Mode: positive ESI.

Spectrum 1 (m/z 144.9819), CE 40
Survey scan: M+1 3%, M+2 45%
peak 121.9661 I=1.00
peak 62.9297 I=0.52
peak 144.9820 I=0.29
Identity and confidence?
Reads as inorganic or metal-containing ion. Retention time: 89 s.

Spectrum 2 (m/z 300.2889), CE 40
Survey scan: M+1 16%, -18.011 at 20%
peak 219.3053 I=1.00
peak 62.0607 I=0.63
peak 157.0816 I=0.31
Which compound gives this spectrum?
Best ion formula, uncertain: C18H38NO2+. A better scan would help confirm this. Some main peaks are unassigned, so the spectrum may be mixed. Retention time: 169 s.

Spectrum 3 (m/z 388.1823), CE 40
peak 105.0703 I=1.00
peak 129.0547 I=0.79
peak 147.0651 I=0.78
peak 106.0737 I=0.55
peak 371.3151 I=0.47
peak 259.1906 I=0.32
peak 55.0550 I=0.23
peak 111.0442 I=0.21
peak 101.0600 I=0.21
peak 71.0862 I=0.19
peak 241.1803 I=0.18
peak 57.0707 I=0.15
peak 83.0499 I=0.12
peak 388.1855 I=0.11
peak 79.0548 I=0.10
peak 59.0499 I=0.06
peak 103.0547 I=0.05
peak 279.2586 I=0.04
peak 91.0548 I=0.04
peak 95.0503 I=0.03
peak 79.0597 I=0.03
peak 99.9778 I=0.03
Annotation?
C22H27O6+; most likely C22H26O6 as [M+H]+. No structure assigned. The selected precursor is its M+1 isotope peak. The spectrum may be mixed. Retention time: 170 s.

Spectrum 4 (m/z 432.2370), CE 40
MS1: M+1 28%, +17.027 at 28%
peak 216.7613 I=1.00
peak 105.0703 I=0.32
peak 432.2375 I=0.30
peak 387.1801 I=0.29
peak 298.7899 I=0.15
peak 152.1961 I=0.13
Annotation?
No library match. No formula scored well. Neutral losses: C2H7N to 387.1801. Retention time: 174 s.

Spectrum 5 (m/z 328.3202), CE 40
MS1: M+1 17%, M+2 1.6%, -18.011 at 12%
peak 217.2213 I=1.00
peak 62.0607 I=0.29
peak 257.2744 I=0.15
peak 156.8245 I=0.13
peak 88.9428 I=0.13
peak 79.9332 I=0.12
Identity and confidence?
Best ion formula, uncertain: C20H42NO2+. Some main peaks are unassigned, so the spectrum may be mixed. Retention time: 174 s.

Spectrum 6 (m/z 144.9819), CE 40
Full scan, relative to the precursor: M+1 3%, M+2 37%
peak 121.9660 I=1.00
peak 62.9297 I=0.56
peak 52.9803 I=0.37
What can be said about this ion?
Reads as inorganic or metal-containing ion. A better scan would help confirm this. Retention time: 180 s.

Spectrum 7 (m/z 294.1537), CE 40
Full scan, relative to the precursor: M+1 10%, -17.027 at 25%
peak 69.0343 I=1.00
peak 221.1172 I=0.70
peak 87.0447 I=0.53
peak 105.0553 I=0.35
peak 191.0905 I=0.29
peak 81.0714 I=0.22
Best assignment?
Best ion formula, uncertain: C12H24NO7+. Retention time: 191 s.
Possible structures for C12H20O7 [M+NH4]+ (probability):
- 3R-[3R-(3R-Hydroxybutyryloxy)-butyryloxy)buteric acid, CC(O)CC(=O)OC(C)CC(=O)OC(C)CC(=O)O 0.16
- other 0.84
Peak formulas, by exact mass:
- 69.0343 C4H5O+
- 87.0447 C4H7O2+
- 105.0553 C4H9O3+

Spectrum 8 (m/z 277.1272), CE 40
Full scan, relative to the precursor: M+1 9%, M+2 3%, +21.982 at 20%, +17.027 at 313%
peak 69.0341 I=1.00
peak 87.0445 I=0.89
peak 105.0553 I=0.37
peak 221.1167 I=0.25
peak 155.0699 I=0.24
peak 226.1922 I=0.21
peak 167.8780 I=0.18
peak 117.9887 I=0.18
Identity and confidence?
Likely 3R-[3R-(3R-Hydroxybutyryloxy)-butyryloxy)buteric acid, CC(O)CC(=O)OC(C)CC(=O)OC(C)CC(=O)O (C12H20O7, [M+H]+). Likely class: Carboxylic acids and derivatives. Retention time: 193 s.
Possible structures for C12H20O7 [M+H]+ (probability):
- 3R-[3R-(3R-Hydroxybutyryloxy)-butyryloxy)buteric acid, CC(O)CC(=O)OC(C)CC(=O)OC(C)CC(=O)O 0.73
- other 0.27
Peak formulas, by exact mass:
- 69.0341 C4H5O+
- 87.0445 C4H7O2+
- 105.0553 C4H9O3+
- 155.0699 C8H11O3+

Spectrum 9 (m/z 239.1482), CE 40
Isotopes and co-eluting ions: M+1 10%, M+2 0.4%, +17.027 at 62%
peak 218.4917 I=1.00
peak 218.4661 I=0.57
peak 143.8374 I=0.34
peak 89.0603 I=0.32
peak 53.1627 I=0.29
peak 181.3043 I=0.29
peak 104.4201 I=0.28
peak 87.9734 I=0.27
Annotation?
Composition C10H23O6+; not identified further. A better scan would help confirm this. Some main peaks are unassigned, so the spectrum may be mixed. Retention time: 206 s.

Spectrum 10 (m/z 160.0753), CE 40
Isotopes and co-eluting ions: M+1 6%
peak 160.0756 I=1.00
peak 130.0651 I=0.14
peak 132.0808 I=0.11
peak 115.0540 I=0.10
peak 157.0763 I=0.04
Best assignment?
C10H10NO+; most likely C10H9NO as [M+H]+. No structure assigned. Retention time: 222 s.
Possible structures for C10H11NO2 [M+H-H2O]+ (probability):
- 5-Hydroxytryptophol, OCCc1c[nH]c2ccc(O)cc12 0.10
- other 0.90
Peak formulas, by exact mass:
- 115.0540 C9H7+
- 130.0651 C9H8N+
- 132.0808 C9H10N+
- 160.0756 C10H10NO+ (precursor)

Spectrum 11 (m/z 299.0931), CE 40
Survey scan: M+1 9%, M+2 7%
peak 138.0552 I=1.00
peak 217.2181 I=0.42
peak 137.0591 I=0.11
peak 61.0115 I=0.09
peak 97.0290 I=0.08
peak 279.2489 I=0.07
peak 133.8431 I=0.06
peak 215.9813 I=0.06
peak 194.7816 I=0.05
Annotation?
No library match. No formula scored well. Retention time: 250 s.

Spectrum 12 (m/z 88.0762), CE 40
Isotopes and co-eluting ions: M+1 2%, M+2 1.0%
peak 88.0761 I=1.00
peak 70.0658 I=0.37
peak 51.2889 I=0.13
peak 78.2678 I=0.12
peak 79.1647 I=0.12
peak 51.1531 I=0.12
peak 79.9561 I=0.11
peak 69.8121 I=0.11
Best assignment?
Composition C4H10NO+; not identified further. Retention time: 257 s.

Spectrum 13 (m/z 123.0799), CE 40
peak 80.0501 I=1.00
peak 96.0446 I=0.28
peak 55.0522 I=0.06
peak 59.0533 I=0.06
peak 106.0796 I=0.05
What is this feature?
Best ion formula, uncertain: C8H11O+. The spectrum may be mixed. Retention time: 269 s.

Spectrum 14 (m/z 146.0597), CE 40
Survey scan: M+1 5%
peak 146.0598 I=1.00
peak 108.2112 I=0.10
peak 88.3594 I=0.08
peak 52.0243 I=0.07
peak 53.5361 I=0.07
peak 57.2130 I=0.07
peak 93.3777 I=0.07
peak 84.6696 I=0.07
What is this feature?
Composition C9H8NO+; not identified further. May be an in-source fragment. Retention time: 270 s.

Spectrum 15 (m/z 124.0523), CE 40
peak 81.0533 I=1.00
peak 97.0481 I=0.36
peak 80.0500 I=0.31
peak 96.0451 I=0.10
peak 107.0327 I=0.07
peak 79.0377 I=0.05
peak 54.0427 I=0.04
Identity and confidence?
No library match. No formula scored well. The spectrum may be mixed. Retention time: 274 s.

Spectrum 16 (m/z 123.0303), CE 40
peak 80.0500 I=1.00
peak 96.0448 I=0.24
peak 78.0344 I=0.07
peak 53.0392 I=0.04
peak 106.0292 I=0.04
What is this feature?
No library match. No formula scored well. The spectrum may be mixed. Retention time: 279 s.

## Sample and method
Mass spectrometer: Thermo Q Exactive Orbitrap
Sample metadata: run type: medium control; material: DMEM with 10% fetal bovine serum; treatment: untreated; group: NT; chromatography: HILIC; SeQuant ZIC-pHILIC 5um polymer, 150x2.1mm
Title: Identifying a tryptophan derivative in hydrogen peroxide-treated cell culture medium
